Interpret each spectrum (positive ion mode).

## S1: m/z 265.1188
• 103.0546 = 5 <C8H7+>
• 115.0544 = 19 <C9H7+>
• 117.0701 = 38 <C9H9+>
• 145.0648 = 79 <C10H9O+>
• 147.0805 = 5 <C10H11O+>
• 155.0604 = 9 <C10H7N2+>
• 156.0570 = 17 <C11H8O+•>
• 173.0597 = 100 <C11H9O2+ (loss of C2H8N2O2)>
• 190.0624 = 36 <C11H10O3+•>
• 202.0626 = 5
• 203.0703 = 15 <C12H11O3+ (loss of CH6N2O)>
• 205.0859 = 95 <C12H13O3+ (loss of CH4N2O)>
• 217.0858 = 57
• 235.0966 = 10
Result: Likely formula C13H16N2O4 ([M+H]+, ion C13H17N2O4+). (p = 0.76). It comes off at 3.4 min.

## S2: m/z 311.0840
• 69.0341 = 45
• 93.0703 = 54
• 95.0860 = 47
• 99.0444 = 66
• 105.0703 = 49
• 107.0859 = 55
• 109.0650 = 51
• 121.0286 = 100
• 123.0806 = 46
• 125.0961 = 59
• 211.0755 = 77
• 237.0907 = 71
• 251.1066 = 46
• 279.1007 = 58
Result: Formula candidates: C18H16O3P+ 0.54; C19H16ClO2+ 0.17. The first would be C18H15O3P as [M+H]+. Assuming C18H16O3P+: main product ions: 107.0859 C8H11+, 105.0703 C8H9+, 93.0703 C7H9+. It comes off at 3.4 min.

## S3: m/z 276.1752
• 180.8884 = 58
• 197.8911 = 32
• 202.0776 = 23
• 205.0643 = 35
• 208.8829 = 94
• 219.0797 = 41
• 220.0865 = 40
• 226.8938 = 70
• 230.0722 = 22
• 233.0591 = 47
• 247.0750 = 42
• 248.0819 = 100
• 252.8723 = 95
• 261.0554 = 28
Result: Unassigned. It comes off at 3.4 min.

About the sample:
Source given for the study: chemicals
Acquired on: Q Exactive Plus
Material: hydroxybupropion
Dose: 0.0001 uM
Setting: Metal surface
Time: 2880 min
Data set: Swabbing Project Massive Documents data
